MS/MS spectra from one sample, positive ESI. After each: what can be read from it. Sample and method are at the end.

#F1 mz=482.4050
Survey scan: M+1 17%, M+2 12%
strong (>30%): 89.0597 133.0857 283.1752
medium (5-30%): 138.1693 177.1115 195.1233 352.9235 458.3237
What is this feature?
Ion C25H56NO7+, likely [M+NH4]+ of C25H52O7; structure open. Likely class: Organooxygen compounds. (p = 0.90). Observed at 802 s. Collision energy 30.
Candidates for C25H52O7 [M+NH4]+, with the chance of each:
- 0.28 CCCCCCCCCCCCCOCCOCCOCCOCCOCCOCCO
- 0.06 CCCCCCCCCCCC(C)OCCOCCOCCOCCOCCOCCO (in silico)
- 0.66 not listed
Peak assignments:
- 195.1233 C8H19O5+
- 283.1752 C12H27O7+

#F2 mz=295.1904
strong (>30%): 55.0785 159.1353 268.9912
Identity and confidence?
Best ion formula, uncertain: C17H27O4+. A better scan would help confirm this. Much of the strong signal is not assigned to this ion. The spectrum may be mixed. Observed at 801 s. Collision energy 30.

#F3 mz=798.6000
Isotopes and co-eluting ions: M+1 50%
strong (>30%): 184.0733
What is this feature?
Best ion formula, uncertain: C43H86NNaO8P+. This ion alone may not settle the call. (p = 0.79). Observed at 801 s. Collision energy 30.

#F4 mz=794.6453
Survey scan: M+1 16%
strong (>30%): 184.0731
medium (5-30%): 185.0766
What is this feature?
Probably PC 35:0, C43H86NO8P, as [M+NH4]+. The selected precursor is its M+1 isotope peak. (p = 0.86). Observed at 800 s. Collision energy 30.

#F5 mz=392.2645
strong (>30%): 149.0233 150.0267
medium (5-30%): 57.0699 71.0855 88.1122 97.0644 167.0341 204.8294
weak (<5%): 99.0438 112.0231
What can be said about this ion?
Best ion formula, uncertain: C19H38NO7+. This ion alone may not settle the call. (p = 0.68) The spectrum may be mixed. Observed at 805 s. Collision energy 30.
Peak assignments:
- 57.0699 C4H9+
- 71.0855 C5H11+
- 88.1122 C5H14N+
- 97.0644 C6H9O+
- 99.0438 C5H7O2+
- 112.0231 CH6NO5+
- 149.0233 C8H5O3+
- 167.0341 C8H7O4+

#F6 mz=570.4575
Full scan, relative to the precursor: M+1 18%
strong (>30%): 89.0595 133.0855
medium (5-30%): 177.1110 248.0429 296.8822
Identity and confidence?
Best ion formula, uncertain: C29H64NO9+. (p = 0.62). Observed at 802 s. Collision energy 30.
Peak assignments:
- 89.0595 C4H9O2+
- 133.0855 C6H13O3+
- 177.1110 C8H17O4+

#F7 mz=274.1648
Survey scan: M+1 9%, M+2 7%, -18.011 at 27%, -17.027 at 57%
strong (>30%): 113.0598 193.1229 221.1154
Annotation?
Best ion formula, uncertain: C13H24NO5+. A better scan would help confirm this. (p = 0.85). Observed at 800 s. Collision energy 30.
Peak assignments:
- 113.0598 C6H9O2+
- 193.1229 C12H17O2+ (CH7NO3 lost)

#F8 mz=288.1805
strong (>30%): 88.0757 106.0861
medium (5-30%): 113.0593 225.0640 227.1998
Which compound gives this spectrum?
Composition C14H26NO5+; not identified further. A better scan would help confirm this. (p = 0.96) The spectrum may be mixed. Observed at 800 s. Collision energy 30.
Peak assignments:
- 88.0757 C4H10NO+
- 106.0861 C4H12NO2+
- 113.0593 C6H9O2+

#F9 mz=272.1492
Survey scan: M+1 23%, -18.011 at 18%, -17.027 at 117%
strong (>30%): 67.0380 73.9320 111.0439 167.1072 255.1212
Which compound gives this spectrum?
Best ion formula, uncertain: C13H22NO5+. Observed at 804 s. Collision energy 30.

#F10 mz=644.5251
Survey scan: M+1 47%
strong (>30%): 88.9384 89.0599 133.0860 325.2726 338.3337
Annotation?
Best ion formula, uncertain: C40H70NO5+. Observed at 800 s. Collision energy 30.
Peak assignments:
- 325.2726 C20H37O3+

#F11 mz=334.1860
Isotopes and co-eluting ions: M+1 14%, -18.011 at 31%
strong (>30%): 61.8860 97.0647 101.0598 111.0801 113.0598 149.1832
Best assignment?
Composition C15H28NO7+; not identified further. A better scan would help confirm this. (p = 0.96). Observed at 803 s. Collision energy 30.
Peak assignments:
- 97.0647 C6H9O+
- 101.0598 C5H9O2+
- 111.0801 C7H11O+
- 113.0598 C6H9O2+

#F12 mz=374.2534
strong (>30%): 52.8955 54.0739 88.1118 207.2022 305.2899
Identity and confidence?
Best ion formula, uncertain: C19H36NO6+. A better scan would help confirm this. Much of the strong signal is not assigned to this ion. The spectrum may be mixed. Observed at 803 s. Collision energy 30.

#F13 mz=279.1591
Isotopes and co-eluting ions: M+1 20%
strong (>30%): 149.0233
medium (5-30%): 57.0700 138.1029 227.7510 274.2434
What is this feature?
Ion C16H23O4+, likely [M+H]+ of C16H22O4; structure open. (p = 0.80). Observed at 801 s. Collision energy 30.
Candidates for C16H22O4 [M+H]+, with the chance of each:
- 0.26 Dibutyl phthalate, CCCCOC(=O)c1ccccc1C(=O)OCCCC
- 0.14 Diisobutyl phthalate, CC(C)COC(=O)c1ccccc1C(=O)OCC(C)C
- 0.04 MEHP, CCCCC(CC)COC(=O)c1ccccc1C(=O)O
- 0.56 not listed
Peak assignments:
- 57.0700 C4H9+
- 149.0233 C8H5O3+

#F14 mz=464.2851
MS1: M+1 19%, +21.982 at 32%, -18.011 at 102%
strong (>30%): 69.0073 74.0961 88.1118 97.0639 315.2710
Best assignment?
Best ion formula, uncertain: C22H42NO9+. This ion alone may not settle the call. (p = 0.74). Observed at 800 s. Collision energy 30.
Peak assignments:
- 74.0961 C4H12N+
- 88.1118 C5H14N+
- 97.0639 C6H9O+

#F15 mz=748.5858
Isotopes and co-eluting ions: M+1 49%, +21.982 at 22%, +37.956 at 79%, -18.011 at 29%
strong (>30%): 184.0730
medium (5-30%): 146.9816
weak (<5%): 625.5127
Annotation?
Probably PC 33:0, C41H82NO8P, as [M+H]+. A better scan would help confirm this. (p = 0.70). Observed at 802 s. Collision energy 30.
Peak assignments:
- 184.0730 C5H15NO4P+

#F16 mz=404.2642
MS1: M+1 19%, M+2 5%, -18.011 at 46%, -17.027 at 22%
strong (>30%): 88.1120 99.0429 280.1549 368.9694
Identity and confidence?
Best ion formula, uncertain: C20H38NO7+. This ion alone may not settle the call. (p = 0.62). Observed at 803 s. Collision energy 30.
Peak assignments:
- 88.1120 C5H14N+
- 99.0429 C5H7O2+

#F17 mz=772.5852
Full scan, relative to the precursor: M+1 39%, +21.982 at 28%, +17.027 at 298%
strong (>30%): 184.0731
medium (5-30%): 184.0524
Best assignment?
Best ion formula, uncertain: C43H83NO8P+. Likely class: Glycerophospholipids. (p = 0.82). Observed at 805 s. Collision energy 30.
Peak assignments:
- 184.0731 C5H15NO4P+

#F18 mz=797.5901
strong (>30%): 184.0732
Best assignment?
Best ion formula, uncertain: C45H83NO8P+. Observed at 802 s. Collision energy 30.

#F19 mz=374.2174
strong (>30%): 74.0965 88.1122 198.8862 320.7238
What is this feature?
Best ion formula, uncertain: C18H32NO7+. A better scan would help confirm this. (p = 0.75) The spectrum may be mixed. Observed at 805 s. Collision energy 30.
Peak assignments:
- 74.0965 C4H12N+
- 88.1122 C5H14N+

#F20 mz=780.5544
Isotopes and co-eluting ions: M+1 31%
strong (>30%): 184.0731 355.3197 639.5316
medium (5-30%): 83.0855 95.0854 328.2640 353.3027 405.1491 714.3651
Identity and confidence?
Composition C44H79NO8P+; not identified further. (p = 1.00). Observed at 801 s. Collision energy 30.
Peak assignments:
- 83.0855 C6H11+
- 95.0854 C7H11+
- 184.0731 C5H15NO4P+
- 355.3197 C22H43O3+

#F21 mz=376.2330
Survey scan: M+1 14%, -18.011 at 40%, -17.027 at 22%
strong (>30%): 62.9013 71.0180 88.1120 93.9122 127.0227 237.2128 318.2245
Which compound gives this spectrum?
Best ion formula, uncertain: C18H34NO7+. A better scan would help confirm this. Observed at 800 s. Collision energy 30.

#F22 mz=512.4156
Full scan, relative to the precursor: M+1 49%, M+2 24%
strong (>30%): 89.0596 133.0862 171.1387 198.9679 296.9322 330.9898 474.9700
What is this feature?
Best ion formula, uncertain: C26H58NO8+. Observed at 802 s. Collision energy 30.

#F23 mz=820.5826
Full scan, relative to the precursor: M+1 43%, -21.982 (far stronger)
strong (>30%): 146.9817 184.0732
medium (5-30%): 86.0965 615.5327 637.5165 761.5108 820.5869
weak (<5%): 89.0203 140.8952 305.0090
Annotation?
Best ion formula, uncertain: C47H83NO8P+. Observed at 805 s. Collision energy 30.
Peak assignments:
- 86.0965 C5H12N+
- 184.0732 C5H15NO4P+
- 615.5327 C40H71O4+
- 761.5108 C44H74O8P+ (C3H9N lost)
- 820.5869 C47H83NO8P+ (precursor)

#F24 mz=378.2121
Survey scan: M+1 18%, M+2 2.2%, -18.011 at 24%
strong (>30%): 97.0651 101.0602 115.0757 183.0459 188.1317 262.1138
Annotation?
Ion C17H32NO8+, likely [M+NH4]+ of C17H28O8; structure open. A better scan would help confirm this. (p = 0.75). Observed at 801 s. Collision energy 30.
Peak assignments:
- 97.0651 C6H9O+
- 101.0602 C5H9O2+
- 115.0757 C6H11O2+

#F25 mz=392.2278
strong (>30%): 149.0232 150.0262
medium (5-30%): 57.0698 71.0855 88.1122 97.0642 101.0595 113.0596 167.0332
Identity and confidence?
Best ion formula, uncertain: C18H34NO8+. This ion alone may not settle the call. (p = 0.66) The spectrum may be mixed. Observed at 801 s. Collision energy 30.
Peak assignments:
- 57.0698 C4H9+
- 71.0855 C5H11+
- 88.1122 C5H14N+
- 97.0642 C6H9O+
- 101.0595 C5H9O2+
- 113.0596 C6H9O2+
- 149.0232 C8H5O3+
- 167.0332 C8H7O4+

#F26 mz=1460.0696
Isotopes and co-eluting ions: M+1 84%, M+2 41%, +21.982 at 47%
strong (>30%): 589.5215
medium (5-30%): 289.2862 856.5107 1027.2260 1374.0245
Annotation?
Best ion formula, uncertain: C80H153N2O16P2+. This ion alone may not settle the call. Much of the strong signal is not assigned to this ion. Observed at 805 s. Collision energy 30.

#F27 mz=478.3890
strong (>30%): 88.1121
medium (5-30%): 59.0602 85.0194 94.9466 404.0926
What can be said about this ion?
Best ion formula, uncertain: C29H52NO4+. Likely class: Steroids and steroid derivatives. (p = 0.72) The spectrum may be mixed. Observed at 802 s. Collision energy 30.
Peak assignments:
- 88.1121 C5H14N+

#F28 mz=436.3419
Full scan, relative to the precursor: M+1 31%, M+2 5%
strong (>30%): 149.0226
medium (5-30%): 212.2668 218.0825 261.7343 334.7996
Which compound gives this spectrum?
Best ion formula, uncertain: C26H46NO4+. Likely class: Benzene and substituted derivatives. (p = 0.88). Observed at 803 s. Collision energy 30.
Peak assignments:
- 149.0226 C8H5O3+

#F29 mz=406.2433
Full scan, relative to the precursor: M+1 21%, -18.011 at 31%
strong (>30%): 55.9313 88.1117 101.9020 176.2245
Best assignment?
Best ion formula, uncertain: C19H36NO8+. A better scan would help confirm this. Much of the strong signal is not assigned to this ion. Observed at 801 s. Collision energy 30.

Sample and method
Instrument: Thermo Orbitrap ID-X Tribrid
Run type: pooled QC
Method: positive mode lipidomics, C18
Run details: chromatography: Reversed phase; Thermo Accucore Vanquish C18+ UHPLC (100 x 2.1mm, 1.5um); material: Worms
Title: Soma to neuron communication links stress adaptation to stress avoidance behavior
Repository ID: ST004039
